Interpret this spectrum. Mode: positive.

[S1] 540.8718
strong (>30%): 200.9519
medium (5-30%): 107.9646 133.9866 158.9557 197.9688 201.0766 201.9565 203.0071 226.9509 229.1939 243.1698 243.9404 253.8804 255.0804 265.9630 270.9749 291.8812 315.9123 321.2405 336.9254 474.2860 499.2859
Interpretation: Likely inorganic or metal-containing ion. It comes off at 597 s.

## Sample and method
Organism or sample type: Porites compressa
Mass spectrometer: maXis
Material: coral
Method: maXis
Health: bleached
Dataset: Coral Workshop Data Hawaii Institute of Marine Biology
Accession: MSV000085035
